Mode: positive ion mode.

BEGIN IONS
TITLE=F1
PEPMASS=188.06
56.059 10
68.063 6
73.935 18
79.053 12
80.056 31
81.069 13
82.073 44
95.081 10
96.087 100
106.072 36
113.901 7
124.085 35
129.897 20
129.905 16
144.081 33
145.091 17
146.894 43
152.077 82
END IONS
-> Reads as inorganic or metal-containing ion. This scan alone may not settle the call. Estimated probability 0.78. RT 7.5 min.

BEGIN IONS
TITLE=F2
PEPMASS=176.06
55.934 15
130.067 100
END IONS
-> Reads as inorganic or metal-containing ion. This scan alone may not settle the call. Estimated probability 0.78. RT 7.5 min.

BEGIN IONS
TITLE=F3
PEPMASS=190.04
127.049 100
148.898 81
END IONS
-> Reads as inorganic or metal-containing ion. This scan alone may not settle the call. Estimated probability 0.78. RT 7.6 min.

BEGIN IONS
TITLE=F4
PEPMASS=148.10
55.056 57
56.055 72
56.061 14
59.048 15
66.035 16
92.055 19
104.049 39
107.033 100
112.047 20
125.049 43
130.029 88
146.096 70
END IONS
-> Reads as inorganic or metal-containing ion. This scan alone may not settle the call. Estimated probability 0.78. RT 7.6 min.

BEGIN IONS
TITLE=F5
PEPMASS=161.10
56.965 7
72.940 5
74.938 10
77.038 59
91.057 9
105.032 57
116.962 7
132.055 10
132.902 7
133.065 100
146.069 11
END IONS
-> Reads as inorganic or metal-containing ion. This scan alone may not settle the call. Estimated probability 0.78. RT 7.6 min.

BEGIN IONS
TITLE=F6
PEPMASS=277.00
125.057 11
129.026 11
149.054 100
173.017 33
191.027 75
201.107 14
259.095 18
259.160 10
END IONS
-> Reads as inorganic or metal-containing ion. This scan alone may not settle the call. Estimated probability 0.78. RT 7.6 min.

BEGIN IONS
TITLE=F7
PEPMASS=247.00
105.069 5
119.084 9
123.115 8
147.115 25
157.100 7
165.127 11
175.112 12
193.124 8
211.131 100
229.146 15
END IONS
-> Reads as inorganic or metal-containing ion. This scan alone may not settle the call. Estimated probability 0.78. RT 7.6 min.

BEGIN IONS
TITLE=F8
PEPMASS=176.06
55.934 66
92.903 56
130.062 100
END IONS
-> Reads as inorganic or metal-containing ion. This scan alone may not settle the call. Estimated probability 0.78. RT 7.6 min.

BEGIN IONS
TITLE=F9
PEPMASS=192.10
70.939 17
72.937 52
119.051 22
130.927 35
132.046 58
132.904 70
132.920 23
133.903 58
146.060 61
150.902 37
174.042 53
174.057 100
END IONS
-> Reads as inorganic or metal-containing ion. This scan alone may not settle the call. Estimated probability 0.78. RT 7.7 min.

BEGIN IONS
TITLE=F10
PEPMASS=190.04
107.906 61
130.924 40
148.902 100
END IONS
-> Reads as inorganic or metal-containing ion. This scan alone may not settle the call. Estimated probability 0.78. RT 7.7 min.

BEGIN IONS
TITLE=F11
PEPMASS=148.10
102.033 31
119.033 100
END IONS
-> Reads as inorganic or metal-containing ion. This scan alone may not settle the call. Estimated probability 0.78. RT 7.7 min.

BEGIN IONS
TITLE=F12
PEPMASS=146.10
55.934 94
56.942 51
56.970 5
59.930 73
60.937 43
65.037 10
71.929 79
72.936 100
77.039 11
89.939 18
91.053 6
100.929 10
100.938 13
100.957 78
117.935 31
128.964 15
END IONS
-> Reads as inorganic or metal-containing ion. Estimated probability 0.80. RT 7.7 min.

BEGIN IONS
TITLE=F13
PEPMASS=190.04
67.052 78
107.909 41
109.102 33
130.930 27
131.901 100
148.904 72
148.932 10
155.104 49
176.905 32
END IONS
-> Reads as inorganic or metal-containing ion. This scan alone may not settle the call. Estimated probability 0.78. RT 7.8 min.

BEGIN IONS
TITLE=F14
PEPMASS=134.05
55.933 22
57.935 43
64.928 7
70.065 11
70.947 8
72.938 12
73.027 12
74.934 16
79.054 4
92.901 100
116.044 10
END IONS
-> Reads as inorganic or metal-containing ion. Estimated probability 0.80. RT 7.8 min.

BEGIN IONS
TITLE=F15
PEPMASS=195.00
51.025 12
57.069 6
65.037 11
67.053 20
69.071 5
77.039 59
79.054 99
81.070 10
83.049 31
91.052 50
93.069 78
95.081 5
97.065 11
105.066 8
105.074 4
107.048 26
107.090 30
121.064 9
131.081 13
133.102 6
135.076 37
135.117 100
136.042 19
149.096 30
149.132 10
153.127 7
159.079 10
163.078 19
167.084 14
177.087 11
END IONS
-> Unknown. RT 7.8 min.

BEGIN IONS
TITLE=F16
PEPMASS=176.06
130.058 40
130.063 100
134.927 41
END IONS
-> Reads as inorganic or metal-containing ion. This scan alone may not settle the call. Estimated probability 0.78. RT 7.8 min.

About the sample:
Source: Mus musculus
Instrument: ABI Sciex 5600 TripleTOF
Sample: treatment: none (chow diet); genotype: Ahr heterozygous (Ahr+/-); material: serum; chromatography: Reversed phase; ACQUITY UPLC BEH C18 (100 x 2.1mm,1.7um)
Title: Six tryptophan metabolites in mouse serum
